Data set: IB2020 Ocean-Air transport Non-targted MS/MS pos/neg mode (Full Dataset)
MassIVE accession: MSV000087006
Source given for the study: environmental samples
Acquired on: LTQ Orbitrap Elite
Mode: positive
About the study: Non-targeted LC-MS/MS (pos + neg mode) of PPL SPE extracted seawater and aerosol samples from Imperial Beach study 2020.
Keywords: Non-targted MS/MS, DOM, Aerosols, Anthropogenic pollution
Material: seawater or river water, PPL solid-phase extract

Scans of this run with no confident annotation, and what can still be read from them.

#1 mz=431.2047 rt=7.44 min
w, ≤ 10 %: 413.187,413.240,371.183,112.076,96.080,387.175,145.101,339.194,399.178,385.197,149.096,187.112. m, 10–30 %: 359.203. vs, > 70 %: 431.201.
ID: Precursor loses CH4O to 399.178, CH2O2 to 385.197, C2H4O2 to 371.183. Small ions: 145.101 C11H13+, 112.076 C6H10NO+, 96.080 C6H10N+. No formula scored well. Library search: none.

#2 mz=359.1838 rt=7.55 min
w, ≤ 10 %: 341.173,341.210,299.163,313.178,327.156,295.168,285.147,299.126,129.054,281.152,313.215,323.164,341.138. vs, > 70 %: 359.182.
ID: Precursor loses H2O to 341.173, CH4O to 327.156, CH2O2 to 313.178. Ion formula probably C21H27O5+. This ion alone may not settle the call. (p = 0.69)

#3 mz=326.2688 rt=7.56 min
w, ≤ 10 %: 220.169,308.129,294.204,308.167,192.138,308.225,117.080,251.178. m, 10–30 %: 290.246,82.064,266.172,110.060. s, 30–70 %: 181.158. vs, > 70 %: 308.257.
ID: Precursor loses H2O to 308.257, 2 H2O to 290.246. The ion is C19H36NO3+. This scan alone may not settle the call. (p = 0.97)

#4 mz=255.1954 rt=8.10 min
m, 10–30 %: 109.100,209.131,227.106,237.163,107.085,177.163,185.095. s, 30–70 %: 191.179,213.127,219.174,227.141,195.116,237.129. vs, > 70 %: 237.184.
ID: Precursor loses H2O to 237.184, 2 H2O to 219.174, CH2O2 + H2O to 191.179. Likely formula C15H26O3 ([M+H]+, ion C15H27O3+). (p = 0.90)

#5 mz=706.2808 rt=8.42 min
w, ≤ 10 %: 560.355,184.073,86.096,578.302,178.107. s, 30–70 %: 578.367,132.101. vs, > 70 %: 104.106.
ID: Small ions: 132.101 C6H14NO2+, 104.106 C5H14NO+. No formula scored well. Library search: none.

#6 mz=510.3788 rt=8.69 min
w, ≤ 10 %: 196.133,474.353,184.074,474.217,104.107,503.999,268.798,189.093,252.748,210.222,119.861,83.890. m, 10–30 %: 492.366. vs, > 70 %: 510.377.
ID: Precursor loses H2O to 492.366. Likely formula C29H51NO6 ([M+H]+, ion C29H52NO6+). (p = 0.81).
Candidates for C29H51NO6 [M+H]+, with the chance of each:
  CCCCCCCCCCCCCCCCCC1(C)OC(=O)C(CN2C(=O)CCC2C(=O)OC)C1O (37%)
  CCCCCCCC(O)CCCCCCC(C(=O)O)C(O)CCC1(O)CCCC1C(O)C1=NC=CC1 (8%)
  CCC(CC(=O)C1CCN(C(=O)CCCCCCCCCCCCCCCCC(=O)O)CC1)C(=O)O (6%)
  something else (49%)

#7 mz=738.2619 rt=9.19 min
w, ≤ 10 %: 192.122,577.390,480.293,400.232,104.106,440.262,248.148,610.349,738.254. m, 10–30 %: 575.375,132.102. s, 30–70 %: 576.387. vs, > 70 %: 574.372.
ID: Small ions: 132.102 C6H14NO2+, 104.106 C5H14NO+. No formula scored well. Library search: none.

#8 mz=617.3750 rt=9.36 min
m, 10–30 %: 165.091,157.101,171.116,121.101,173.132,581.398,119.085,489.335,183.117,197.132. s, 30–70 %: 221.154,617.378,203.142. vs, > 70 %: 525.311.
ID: Small ions: 171.116 C13H15+, 165.091 C10H13O2+, 157.101 C12H13+. No formula scored well. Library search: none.

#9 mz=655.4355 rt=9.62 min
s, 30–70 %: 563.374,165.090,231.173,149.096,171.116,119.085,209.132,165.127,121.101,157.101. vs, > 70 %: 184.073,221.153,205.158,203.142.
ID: Small ions: 171.116 C13H15+, 165.090 C10H13O2+, 149.096 C10H13O+. No formula scored well. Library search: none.

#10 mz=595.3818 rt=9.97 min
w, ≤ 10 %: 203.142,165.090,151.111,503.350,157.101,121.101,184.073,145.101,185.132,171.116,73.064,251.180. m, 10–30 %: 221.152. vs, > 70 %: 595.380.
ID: Small ions: 165.090 C10H13O2+, 157.101 C12H13+, 151.111 C10H15O+. No formula scored well. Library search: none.

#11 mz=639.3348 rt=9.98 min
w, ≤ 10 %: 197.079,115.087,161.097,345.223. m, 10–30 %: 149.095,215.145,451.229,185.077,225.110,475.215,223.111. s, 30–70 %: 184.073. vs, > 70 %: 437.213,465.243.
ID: Small ions: 149.095 C10H13O+. No formula scored well. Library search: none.

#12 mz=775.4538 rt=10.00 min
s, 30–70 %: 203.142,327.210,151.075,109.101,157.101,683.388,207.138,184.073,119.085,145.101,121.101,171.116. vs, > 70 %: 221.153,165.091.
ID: Small ions: 165.091 C10H13O2+, 151.075 C9H11O2+, 109.101 C8H13+. No formula scored well. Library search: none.

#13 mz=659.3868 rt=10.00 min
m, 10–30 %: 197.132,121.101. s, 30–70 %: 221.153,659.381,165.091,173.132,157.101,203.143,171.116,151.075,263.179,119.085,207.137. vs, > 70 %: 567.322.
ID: Small ions: 173.132 C13H17+, 165.091 C10H13O2+, 157.101 C12H13+. No formula scored well. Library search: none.

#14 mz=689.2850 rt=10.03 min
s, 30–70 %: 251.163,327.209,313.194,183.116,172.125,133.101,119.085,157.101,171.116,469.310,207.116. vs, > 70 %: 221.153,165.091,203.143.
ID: Small ions: 165.091 C10H13O2+, 133.101 C10H13+, 119.085 C9H11+. No formula scored well. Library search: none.

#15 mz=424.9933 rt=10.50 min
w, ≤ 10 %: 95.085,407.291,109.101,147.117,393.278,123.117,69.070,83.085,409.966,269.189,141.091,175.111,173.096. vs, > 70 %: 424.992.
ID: Small ions: 147.117 C11H15+, 109.101 C8H13+, 95.085 C7H11+. No formula scored well. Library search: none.

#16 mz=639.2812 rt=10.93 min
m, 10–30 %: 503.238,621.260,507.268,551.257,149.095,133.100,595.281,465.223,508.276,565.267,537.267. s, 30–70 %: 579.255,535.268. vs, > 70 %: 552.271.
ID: Ion formula probably C36H39N4O7+. Likely class: Tetrapyrroles and derivatives. (p = 0.58)

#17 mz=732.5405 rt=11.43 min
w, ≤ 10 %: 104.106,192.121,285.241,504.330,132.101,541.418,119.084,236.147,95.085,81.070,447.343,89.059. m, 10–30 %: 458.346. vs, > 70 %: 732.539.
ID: Likely formula C43H73NO8 ([M+H]+, ion C43H74NO8+). This scan alone may not settle the call. (p = 0.71)

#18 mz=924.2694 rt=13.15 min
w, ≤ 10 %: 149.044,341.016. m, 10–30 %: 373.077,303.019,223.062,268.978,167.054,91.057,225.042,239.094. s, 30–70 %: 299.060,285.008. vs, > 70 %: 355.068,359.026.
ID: Likely siloxane background ion. (p = 0.95)
